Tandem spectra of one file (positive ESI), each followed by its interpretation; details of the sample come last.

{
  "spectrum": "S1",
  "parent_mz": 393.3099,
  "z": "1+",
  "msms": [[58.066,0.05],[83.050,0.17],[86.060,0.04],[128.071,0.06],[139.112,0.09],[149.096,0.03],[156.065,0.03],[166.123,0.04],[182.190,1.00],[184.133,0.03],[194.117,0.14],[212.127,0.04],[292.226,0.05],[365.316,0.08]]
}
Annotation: Formula candidates: C23H41N2O3+, score 0.81. The first would be C23H40N2O3 as [M+H]+. If C23H41N2O3+: peaks explained: 365.316 C22H41N2O2+, 194.117 C11H16NO2+, 182.190 C12H24N+, 139.112 C9H15O+, 128.071 C6H10NO2+, 83.050 C5H7O+, 58.066 C3H8N+. Observed at 5.8 min.

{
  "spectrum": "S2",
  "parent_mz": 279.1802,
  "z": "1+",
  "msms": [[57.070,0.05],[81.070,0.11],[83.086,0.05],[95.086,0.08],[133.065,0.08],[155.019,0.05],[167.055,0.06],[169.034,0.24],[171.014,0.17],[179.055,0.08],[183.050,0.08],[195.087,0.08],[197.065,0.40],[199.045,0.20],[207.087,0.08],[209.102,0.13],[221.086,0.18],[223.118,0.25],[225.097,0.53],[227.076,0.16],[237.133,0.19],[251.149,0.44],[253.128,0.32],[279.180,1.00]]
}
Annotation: Mass differences fit C2H4 to 251.149, C3H6 to 237.133, C4H8 to 223.118. By mass alone: 83.086 C6H11+. Observed at 5.8 min.

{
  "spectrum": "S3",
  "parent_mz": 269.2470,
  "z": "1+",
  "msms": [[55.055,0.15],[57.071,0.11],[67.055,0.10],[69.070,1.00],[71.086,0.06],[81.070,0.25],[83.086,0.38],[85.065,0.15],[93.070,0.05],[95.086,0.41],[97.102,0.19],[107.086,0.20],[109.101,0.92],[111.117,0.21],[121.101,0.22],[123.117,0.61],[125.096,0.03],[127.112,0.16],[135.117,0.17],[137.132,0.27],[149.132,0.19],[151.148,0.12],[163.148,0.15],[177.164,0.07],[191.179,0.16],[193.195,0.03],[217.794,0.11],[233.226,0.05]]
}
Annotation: C17H33O2+; most likely C17H32O2 as [M+H]+. No structure assigned. Confidence 0.86. Observed at 5.8 min.
Ranked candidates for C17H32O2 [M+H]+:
  CC(O)CC1C(C)(O)CCC2C(C)(C)CCCC21C 0.16
  none of these 0.84
Peaks:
  233.226 = C17H29+ (2 H2O lost)
  191.179 = C14H23+ (C3H10O2 lost)
  151.148 = C11H19+
  137.132 = C10H17+
  135.117 = C10H15+
  127.112 = C8H15O+
  123.117 = C9H15+
  121.101 = C9H13+
  111.117 = C8H15+
  109.101 = C8H13+
  107.086 = C8H11+
  97.102 = C7H13+
  95.086 = C7H11+
  93.070 = C7H9+
  85.065 = C5H9O+
  83.086 = C6H11+
  81.070 = C6H9+
  71.086 = C5H11+
  69.070 = C5H9+
  67.055 = C5H7+
  57.071 = C4H9+
  55.055 = C4H7+

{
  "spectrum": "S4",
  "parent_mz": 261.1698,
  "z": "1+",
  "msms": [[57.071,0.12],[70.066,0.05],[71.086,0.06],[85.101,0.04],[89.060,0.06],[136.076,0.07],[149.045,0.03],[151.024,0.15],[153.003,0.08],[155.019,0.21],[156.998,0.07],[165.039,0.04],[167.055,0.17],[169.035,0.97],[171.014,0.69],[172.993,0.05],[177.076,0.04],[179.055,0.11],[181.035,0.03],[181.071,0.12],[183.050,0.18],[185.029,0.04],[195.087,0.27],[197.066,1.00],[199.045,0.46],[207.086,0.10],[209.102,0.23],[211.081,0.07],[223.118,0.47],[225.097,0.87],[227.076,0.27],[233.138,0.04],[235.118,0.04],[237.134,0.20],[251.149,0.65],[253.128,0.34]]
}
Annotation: By mass alone: 136.076 C8H10NO+, 89.060 C4H9O2+, 71.086 C5H11+. Observed at 5.8 min.

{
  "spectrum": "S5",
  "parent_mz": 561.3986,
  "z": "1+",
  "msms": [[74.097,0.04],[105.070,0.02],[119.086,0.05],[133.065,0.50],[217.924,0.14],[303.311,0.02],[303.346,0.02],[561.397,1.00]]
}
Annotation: Tentatively Octaethylene glycol monododecyl ether, CCCCCCCCCCCCOCCOCCOCCOCCOCCOCCOCCOCCO or a related isomer (C28H58O9, [M+Na]+). Class: Organooxygen compounds. Another ion of the same compound would help confirm this. Confidence 0.64. Observed at 5.8 min.
Peaks:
  561.397 = C28H58NaO9+ precursor
  133.065 = C9H9O+
  119.086 = C9H11+
  105.070 = C8H9+

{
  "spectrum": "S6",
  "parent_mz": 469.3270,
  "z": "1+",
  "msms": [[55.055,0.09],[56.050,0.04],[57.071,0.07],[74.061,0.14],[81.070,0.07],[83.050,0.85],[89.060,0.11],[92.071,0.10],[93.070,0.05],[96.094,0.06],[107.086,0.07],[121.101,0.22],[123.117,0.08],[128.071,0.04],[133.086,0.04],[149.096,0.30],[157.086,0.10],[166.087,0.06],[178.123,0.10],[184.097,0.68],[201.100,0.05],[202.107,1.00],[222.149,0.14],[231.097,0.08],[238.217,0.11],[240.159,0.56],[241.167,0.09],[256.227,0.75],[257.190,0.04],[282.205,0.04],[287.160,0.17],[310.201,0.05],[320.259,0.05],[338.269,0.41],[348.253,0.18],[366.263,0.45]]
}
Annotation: Ion formula probably C25H45N2O6+. Confidence 0.63. Observed at 5.8 min.
Peaks:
  366.263 = C21H36NO4+
  348.253 = C21H34NO3+
  338.269 = C20H36NO3+
  320.259 = C20H34NO2+
  310.201 = C17H28NO4+
  287.160 = C13H23N2O5+
  256.227 = C15H30NO2+
  240.159 = C13H22NO3+
  238.217 = C15H28NO+
  231.097 = C9H15N2O5+
  222.149 = C13H20NO2+
  202.107 = C9H16NO4+
  184.097 = C9H14NO3+
  178.123 = C11H16NO+
  166.087 = C9H12NO2+
  157.086 = C8H13O3+
  149.096 = C10H13O+
  123.117 = C9H15+
  121.101 = C9H13+
  107.086 = C8H11+
  93.070 = C7H9+
  92.071 = C3H10NO2+
  83.050 = C5H7O+
  81.070 = C6H9+
  74.061 = C3H8NO+
  57.071 = C4H9+
  55.055 = C4H7+

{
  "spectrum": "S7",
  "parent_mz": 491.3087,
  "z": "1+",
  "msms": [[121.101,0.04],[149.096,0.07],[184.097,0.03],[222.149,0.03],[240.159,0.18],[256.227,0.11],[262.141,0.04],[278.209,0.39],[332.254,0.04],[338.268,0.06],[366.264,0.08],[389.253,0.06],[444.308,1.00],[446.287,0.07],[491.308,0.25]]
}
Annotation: Ion formula probably C25H44N2NaO6+. Observed at 5.9 min.

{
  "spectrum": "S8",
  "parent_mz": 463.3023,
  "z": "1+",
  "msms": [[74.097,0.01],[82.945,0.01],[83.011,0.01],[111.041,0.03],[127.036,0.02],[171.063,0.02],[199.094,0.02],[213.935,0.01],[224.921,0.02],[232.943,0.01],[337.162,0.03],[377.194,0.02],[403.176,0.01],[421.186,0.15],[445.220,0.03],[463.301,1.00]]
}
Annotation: The ion is C25H44NaO6+. Another ion of the same compound would help confirm this. Observed at 5.9 min.

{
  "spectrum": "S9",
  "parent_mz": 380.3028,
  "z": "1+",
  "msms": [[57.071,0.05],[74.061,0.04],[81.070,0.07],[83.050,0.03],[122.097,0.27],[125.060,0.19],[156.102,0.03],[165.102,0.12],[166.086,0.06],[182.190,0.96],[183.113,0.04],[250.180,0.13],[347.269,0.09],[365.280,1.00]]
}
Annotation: By mass alone: 165.102 C9H13N2O+, 125.060 C7H9O2+, 122.097 C8H12N+. Observed at 5.9 min.

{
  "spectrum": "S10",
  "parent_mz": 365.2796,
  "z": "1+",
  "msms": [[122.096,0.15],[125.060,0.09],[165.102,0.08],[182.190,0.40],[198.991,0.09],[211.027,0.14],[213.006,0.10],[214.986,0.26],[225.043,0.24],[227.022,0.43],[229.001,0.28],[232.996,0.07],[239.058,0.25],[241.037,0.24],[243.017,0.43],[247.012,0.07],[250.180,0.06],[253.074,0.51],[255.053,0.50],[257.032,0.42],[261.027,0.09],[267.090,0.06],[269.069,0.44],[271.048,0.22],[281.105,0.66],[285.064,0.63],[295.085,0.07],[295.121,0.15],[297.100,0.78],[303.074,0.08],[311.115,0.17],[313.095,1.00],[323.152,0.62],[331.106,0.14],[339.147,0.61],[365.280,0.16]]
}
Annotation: By mass alone: 165.102 C9H13N2O+, 125.060 C7H9O2+, 122.096 C8H12N+. Observed at 5.9 min.

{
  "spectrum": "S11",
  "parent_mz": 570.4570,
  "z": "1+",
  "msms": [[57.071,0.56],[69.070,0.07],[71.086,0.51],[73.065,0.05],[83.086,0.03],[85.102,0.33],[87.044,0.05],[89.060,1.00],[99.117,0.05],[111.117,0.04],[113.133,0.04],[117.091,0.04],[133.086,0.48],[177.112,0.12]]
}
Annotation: Tentatively CCCCCCCCCCCCCOCCOCCOCCOCCOCCOCCOCCOCCO or a related isomer (C29H60O9, [M+NH4]+). Class: Organooxygen compounds. Confidence 0.52. Observed at 5.9 min.
Ranked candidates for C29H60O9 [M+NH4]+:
  CCCCCCCCCCCCCOCCOCCOCCOCCOCCOCCOCCOCCO 0.41
  CC(C)CCCCCCCCCCOCCOCCOCCOCCOCCOCCOCCOCCO 0.10
  none of these 0.49
Peaks:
  177.112 = C8H17O4+
  133.086 = C6H13O3+
  113.133 = C8H17+
  111.117 = C8H15+
  99.117 = C7H15+
  89.060 = C4H9O2+
  87.044 = C4H7O2+
  85.102 = C6H13+
  73.065 = C4H9O+
  71.086 = C5H11+
  69.070 = C5H9+
  57.071 = C4H9+

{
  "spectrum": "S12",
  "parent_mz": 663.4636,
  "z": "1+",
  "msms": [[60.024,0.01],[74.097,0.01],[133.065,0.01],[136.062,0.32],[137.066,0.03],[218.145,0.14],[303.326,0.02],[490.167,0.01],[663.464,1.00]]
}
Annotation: The ion is C33H68NaO11+. Another ion of the same compound would help confirm this. Observed at 5.9 min.

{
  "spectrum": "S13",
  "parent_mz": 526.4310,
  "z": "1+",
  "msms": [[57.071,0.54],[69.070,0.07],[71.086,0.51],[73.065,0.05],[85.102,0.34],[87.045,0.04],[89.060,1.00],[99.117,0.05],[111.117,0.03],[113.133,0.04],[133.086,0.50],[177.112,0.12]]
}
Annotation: Tentatively CCCCCCCCCCCCCOCCOCCOCCOCCOCCOCCOCCO or a related isomer (C27H56O8, [M+NH4]+). Class: Organooxygen compounds. Confidence 0.69. Observed at 5.9 min.
Ranked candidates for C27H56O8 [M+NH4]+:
  CCCCCCCCCCCCCOCCOCCOCCOCCOCCOCCOCCO 0.69
  CC(C)CCCCCCCCCCOCCOCCOCCOCCOCCOCCOCCO 0.04
  none of these 0.27
Peaks:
  99.117 = C7H15+
  87.045 = C4H7O2+
  85.102 = C6H13+
  73.065 = C4H9O+
  71.086 = C5H11+
  69.070 = C5H9+
  57.071 = C4H9+

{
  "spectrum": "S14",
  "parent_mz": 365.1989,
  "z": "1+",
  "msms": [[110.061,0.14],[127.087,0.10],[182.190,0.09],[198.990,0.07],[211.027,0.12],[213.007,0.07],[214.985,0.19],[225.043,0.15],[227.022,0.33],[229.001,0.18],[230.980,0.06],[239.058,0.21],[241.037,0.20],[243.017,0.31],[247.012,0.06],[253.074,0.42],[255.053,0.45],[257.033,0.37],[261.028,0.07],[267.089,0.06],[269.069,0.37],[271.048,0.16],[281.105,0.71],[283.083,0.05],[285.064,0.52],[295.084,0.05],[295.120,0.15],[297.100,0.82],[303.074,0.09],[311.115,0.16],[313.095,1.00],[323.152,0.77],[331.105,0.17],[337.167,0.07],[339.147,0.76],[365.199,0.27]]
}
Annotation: Probably not a sample metabolite as such: iron adduct ion, FeC16H37O5+. Confidence 0.78. Observed at 5.9 min.

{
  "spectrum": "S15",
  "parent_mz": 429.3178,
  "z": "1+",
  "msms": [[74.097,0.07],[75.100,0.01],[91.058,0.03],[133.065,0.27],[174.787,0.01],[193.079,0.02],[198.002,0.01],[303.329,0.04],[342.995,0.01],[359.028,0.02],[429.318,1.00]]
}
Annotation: Likely Laureth-5, CCCCCCCCCCCCOCCOCCOCCOCCOCCO or a close isomer (C22H46O6, [M+Na]+). Another ion of the same compound would help confirm this. Confidence 0.72. Observed at 5.9 min.
Peaks:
  429.318 = C22H46NaO6+ precursor
  133.065 = C9H9O+

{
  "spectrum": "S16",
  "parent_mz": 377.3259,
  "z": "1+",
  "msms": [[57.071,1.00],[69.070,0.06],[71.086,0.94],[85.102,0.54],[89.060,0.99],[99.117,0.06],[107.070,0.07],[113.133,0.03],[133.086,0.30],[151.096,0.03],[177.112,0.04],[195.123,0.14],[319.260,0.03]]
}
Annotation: Tentatively 2-[2-[2-(2-tridecoxyethoxy)ethoxy]ethoxy]ethanol, CCCCCCCCCCCCCOCCOCCOCCOCCO or a related isomer (C21H44O5, [M+H]+). Class: Organooxygen compounds. Confidence 0.58. Observed at 5.9 min.
Ranked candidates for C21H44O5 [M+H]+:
  2-[2-[2-(2-tridecoxyethoxy)ethoxy]ethoxy]ethanol, CCCCCCCCCCCCCOCCOCCOCCOCCO 0.58
  none of these 0.42
Peaks:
  195.123 = C8H19O5+
  107.070 = C4H11O3+
  99.117 = C7H15+
  85.102 = C6H13+
  71.086 = C5H11+
  69.070 = C5H9+
  57.071 = C4H9+

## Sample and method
Organism or sample type: Bacillus subtilis
MS platform: Q Exactive HF
Preparation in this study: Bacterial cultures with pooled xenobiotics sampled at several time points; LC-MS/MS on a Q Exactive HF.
Run details: time: time point 0; method: Q Exactive HF
Project: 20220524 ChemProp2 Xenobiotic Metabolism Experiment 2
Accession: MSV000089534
